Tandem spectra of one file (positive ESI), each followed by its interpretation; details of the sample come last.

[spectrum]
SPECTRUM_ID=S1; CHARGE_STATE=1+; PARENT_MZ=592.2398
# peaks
137.0600;45 = C8H9O2+, 164.0704;101 = C9H10NO2+, 173.0603;45 = C11H9O2+, 203.0705;68 = C12H11O3+, 218.0820;30
220.0968;32, 230.0812;110 = C13H12NO3+, 231.0644;34, 248.0916;1000 = C13H14NO4+, 266.1024;680 = C13H16NO5+
592.2433;72 = precursor
-> Tentative composition C27H39NNaO12+. This ion alone may not settle the call. Confidence 0.65. tR 4.5 min.

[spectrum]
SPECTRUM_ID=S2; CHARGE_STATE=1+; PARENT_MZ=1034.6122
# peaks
81.0704;37, 85.0290;262 = C4H5O2+, 87.0446;187 = C4H7O2+, 95.0859;71 = C7H11+, 97.0288;363 = C5H5O2+
97.1014;31, 109.1015;146 = C8H13+, 115.0393;1000 = C5H7O3+, 123.1171;192 = C9H15+, 127.0392;119 = C6H7O3+
133.0497;972 = C5H9O4+, 137.1326;93 = C10H17+, 145.0496;456 = C6H9O4+, 150.0761;202 = C5H12NO4+, 163.0601;204 = C6H11O5+
177.1641;74 = C13H21+, 179.1795;556 = C13H23+, 195.1744;97 = C13H23O+, 197.1900;790 = C13H25O+, 241.0708;71 = C11H13O6+
259.0814;158 = C11H15O7+, 277.0919;83 = C11H17O8+, 295.1025;309 = C11H19O9+, 311.2220;49 = C18H31O4+, 329.2323;266 = C18H33O5+
359.2430;226 = C19H35O6+, 377.2534;192 = C19H37O7+
-> Likely formula C24H44O11 ([2M+NH4]+, ion C48H92NO22+). This ion alone may not settle the call. Confidence 0.88. tR 4.5 min.

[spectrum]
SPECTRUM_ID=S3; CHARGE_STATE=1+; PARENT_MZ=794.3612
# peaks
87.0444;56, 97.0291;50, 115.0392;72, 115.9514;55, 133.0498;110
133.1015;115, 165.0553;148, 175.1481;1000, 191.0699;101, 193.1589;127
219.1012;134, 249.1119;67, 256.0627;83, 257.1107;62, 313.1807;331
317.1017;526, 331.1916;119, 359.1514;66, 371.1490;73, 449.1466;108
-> Low-mass fragments fit 133.1015 C10H13+, 115.0392 C5H7O3+, 87.0444 C4H7O2+. No formula scored well. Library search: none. tR 4.9 min.

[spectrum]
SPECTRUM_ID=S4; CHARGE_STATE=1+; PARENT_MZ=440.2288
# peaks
151.0755;46 = C9H11O2+, 161.0598;48 = C10H9O2+, 163.0754;226 = C10H11O2+, 167.0703;1000 = C9H11O3+, 177.0910;47 = C11H13O2+
179.0700;52 = C10H11O3+, 181.0858;65 = C10H13O3+, 193.0860;304 = C11H13O3+, 233.1173;71 = C14H17O3+, 237.1122;50 = C13H17O4+
323.1278;44 = C20H19O4+, 355.1539;148 = C21H23O5+, 387.1803;84 = C22H27O6+, 405.1908;99 = C22H29O7+
-> Tentatively 5,5'-Dimethoxysecoisolariciresinol, COc1cc(CC(CO)C(CO)Cc2cc(OC)c(O)c(OC)c2)cc(OC)c1O (C22H30O8, [M+NH4]+). Confidence 0.54. tR 4.9 min.
Ranked candidates for C22H30O8 [M+NH4]+: 5,5'-Dimethoxysecoisolariciresinol, COc1cc(CC(CO)C(CO)Cc2cc(OC)c(O)c(OC)c2)cc(OC)c1O 0.54 | other 0.46

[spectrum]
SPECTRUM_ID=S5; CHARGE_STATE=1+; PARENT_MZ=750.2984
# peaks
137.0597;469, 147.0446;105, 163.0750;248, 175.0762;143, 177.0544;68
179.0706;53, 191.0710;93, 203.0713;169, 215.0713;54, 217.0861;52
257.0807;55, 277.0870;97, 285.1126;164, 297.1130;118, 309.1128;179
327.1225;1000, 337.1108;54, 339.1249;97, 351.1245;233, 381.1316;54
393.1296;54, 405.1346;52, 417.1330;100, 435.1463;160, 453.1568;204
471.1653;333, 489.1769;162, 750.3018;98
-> Candidate ion formulas, none certain: C36H48NO16+ (score 0.29, explains 96%). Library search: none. tR 5.0 min.

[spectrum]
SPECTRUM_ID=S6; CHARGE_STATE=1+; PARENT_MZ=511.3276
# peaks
81.0705;133 = C6H9+, 95.0858;92 = C7H11+, 107.0857;70 = C8H11+, 109.1013;121 = C8H13+, 123.1169;95 = C9H15+
135.1173;93 = C10H15+, 139.1119;189 = C9H15O+, 161.1318;69 = C12H17+, 195.0648;106 = C10H11O4+, 223.0967;207 = C12H15O4+
237.1127;191 = C13H17O4+, 249.1125;165 = C14H17O4+, 289.1454;80, 291.1586;73 = C17H23O4+, 293.1737;70 = C17H25O4+
303.1607;75, 305.1742;148 = C18H25O4+, 317.1732;334, 319.1916;79 = C19H27O4+, 331.1902;86
335.1862;202 = C19H27O5+, 383.0955;66, 439.2869;97 = C28H39O4+, 457.2943;601 = C28H41O5+, 475.3058;1000 = C28H43O6+
479.1526;183, 493.3152;431 = C28H45O7+, 511.3268;513 = precursor
-> Tentative composition C28H47O8+. Confidence 0.73. tR 5.0 min.

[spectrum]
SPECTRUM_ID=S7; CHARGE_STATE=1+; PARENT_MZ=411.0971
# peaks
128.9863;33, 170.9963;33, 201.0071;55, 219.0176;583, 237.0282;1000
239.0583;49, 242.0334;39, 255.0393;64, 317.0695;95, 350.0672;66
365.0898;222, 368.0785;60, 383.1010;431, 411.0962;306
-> Reads as metal adduct ion. Confidence 0.60. tR 5.1 min.

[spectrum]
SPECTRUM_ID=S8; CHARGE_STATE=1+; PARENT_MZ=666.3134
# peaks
149.0596;30, 163.0390;32, 167.0703;1000 = C9H11O3+, 181.0859;150 = C10H13O3+, 193.0859;162 = C11H13O3+
195.0649;31, 205.0857;50 = C12H13O3+, 217.0856;32, 219.1015;32, 223.0965;165 = C12H15O4+
249.1121;252 = C14H17O4+, 321.1107;51, 325.1440;35, 339.1232;85 = C20H19O5+, 341.1376;44 = C20H21O5+
343.1531;79 = C20H23O5+, 353.1385;104 = C21H21O5+, 359.1489;31, 361.1645;571 = C20H25O6+, 371.1482;277 = C21H23O6+
385.1655;114 = C22H25O6+, 389.1586;228 = C21H25O7+
-> Likely formula C33H44O13 ([M+NH4]+, ion C33H48NO13+). Confidence 0.81. tR 5.3 min.

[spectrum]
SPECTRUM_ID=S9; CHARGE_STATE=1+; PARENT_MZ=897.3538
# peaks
146.9077;34, 189.0523;106 = C9H10NaO3+, 201.1185;31, 205.0461;33, 207.0657;52 = C11H11O4+
416.1430;83, 443.1720;48, 444.1720;80, 444.7774;37, 457.1825;244
460.9144;32, 488.2007;59, 592.1555;34 = C29H29NaO12+•, 653.0918;34, 655.2324;53
670.2559;207, 747.1993;45, 892.8115;38, 897.3501;1000 = precursor
-> Likely formula C44H58O18 ([M+Na]+, ion C44H58NaO18+). Confidence 0.78. tR 5.3 min.
Ranked candidates for C44H58O18 [M+Na]+: COc1cc(C(O)C(CO)Oc2c(OC)cc(CC(CO)C(CO)Cc3cc(OC)c(OC(CO)C(O)c4cc(OC)c(O)c(OC)c4)c(OC)c3)cc2OC)cc(OC)c1O (in silico) 0.19 | other 0.81

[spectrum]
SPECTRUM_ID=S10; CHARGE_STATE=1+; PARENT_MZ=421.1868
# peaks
66.0484;49, 95.9842;57, 123.0443;78 = C7H7O2+, 124.8877;59, 137.0605;65 = C8H9O2+
151.0760;67 = C9H11O2+, 153.0550;64 = C8H9O3+, 167.0701;1000 = C9H11O3+, 179.0709;80 = C10H11O3+, 181.0860;90 = C10H13O3+
183.0651;677 = C9H11O4+, 193.0861;153 = C11H13O3+, 203.8514;54, 205.0863;109 = C12H13O3+, 218.9924;78
219.1017;71 = C13H15O3+, 233.1181;142 = C14H17O3+, 249.1126;113 = C14H17O4+, 278.0915;74, 336.9969;71
337.0329;126, 337.0674;104, 361.1659;147 = C20H25O6+, 371.1488;66 = C21H23O6+
-> Likely formula C22H28O8 ([M+H]+, ion C22H29O8+). Confidence 0.88. tR 5.3 min.
Ranked candidates for C22H28O8 [M+H]+: COc1cc(CC2COCC2Cc2cc(OC)c(O)c(OC)c2O)cc(OC)c1O (in silico) 0.16 | other 0.84

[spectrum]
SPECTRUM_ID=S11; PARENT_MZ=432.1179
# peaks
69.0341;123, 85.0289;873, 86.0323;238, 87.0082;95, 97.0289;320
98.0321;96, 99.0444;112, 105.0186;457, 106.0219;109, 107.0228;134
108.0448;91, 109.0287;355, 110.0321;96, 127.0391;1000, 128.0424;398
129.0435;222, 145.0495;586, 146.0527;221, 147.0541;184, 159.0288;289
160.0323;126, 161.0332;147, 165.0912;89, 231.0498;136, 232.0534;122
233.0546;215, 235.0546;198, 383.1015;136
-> Low-mass fragments fit 127.0391 C6H7O3+, 109.0287 C6H5O2+, 108.0448 C6H6NO+, 105.0186 C3H5O4+, 99.0444 C5H7O2+, 97.0289 C5H5O2+, 87.0082 C3H3O3+, 85.0289 C4H5O2+, 69.0341 C4H5O+. No formula scored well. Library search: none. tR 5.5 min.

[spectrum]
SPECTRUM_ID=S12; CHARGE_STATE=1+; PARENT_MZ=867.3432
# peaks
67.9177;53, 78.8998;60, 90.9136;67, 127.0381;64, 175.2195;63
189.0521;141 = C6H14KO4+, 207.0655;135 = C11H11O4+, 218.2527;69, 272.8430;82, 293.9509;64
457.1824;194, 488.2036;82, 640.2513;136 = C29H45KO13+•, 670.2563;85 = C37H43KO9+•, 867.3424;1000 = precursor
-> Tentative composition C40H60KO18+. This ion alone may not settle the call. Confidence 0.58. tR 5.5 min.

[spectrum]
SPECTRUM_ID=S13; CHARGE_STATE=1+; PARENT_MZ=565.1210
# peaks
85.0289;98 = C4H5O2+, 98.9988;45, 109.0283;48 = C6H5O2+, 122.8575;49, 127.0392;102 = C6H7O3+
145.0497;52 = C6H9O4+, 148.8445;40, 154.1124;50, 168.1043;41, 207.0652;143 = C11H11O4+
270.3230;59, 317.0658;1000 = C16H13O7+, 504.7295;49, 521.3092;50
-> [M+H]+ of C25H24O15; a weak lead is COc1c(-c2ccc(O)c(O)c2)oc2cc(OC3OC(COC(=O)CC(=O)O)C(O)C(O)C3O)cc(O)c2c1=O or something close to it. Class: Flavonoids. Confidence 0.52. tR 5.5 min.

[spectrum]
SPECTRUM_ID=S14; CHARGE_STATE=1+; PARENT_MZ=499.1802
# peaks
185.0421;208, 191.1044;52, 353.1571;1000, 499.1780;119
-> Ion formula C23H31O12+; adduct and structure open. A better scan would help confirm this. tR 5.7 min.

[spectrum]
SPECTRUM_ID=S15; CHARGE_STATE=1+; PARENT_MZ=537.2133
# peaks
137.0598;51 = C8H9O2+, 167.0704;109 = C9H11O3+, 175.0391;97 = C10H7O3+, 207.0652;389 = C11H11O4+, 209.0798;34
221.0809;56 = C12H13O4+, 305.1173;60 = C20H17O3+, 311.1284;51 = C19H19O4+, 321.1106;88, 327.1233;34
333.1118;347 = C21H17O4+, 337.1060;79 = C20H17O5+, 337.1448;35, 347.1284;45 = C22H19O4+, 351.1239;109 = C21H19O5+
355.1183;58 = C20H19O6+, 355.1559;50 = C21H23O5+, 363.1221;76 = C22H19O5+, 365.1383;975 = C22H21O5+, 375.2132;32
381.1325;87 = C22H21O6+, 383.1490;1000 = C22H23O6+, 395.1492;173 = C23H23O6+, 413.1585;158 = C23H25O7+, 519.2010;283 = C30H31O8+
-> Tentative composition C30H33O9+. A better scan would help confirm this. Confidence 0.62. tR 5.9 min.

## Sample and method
Species: Cinnamomum verum
Acquired on: Orbitrap Fusion
Sample: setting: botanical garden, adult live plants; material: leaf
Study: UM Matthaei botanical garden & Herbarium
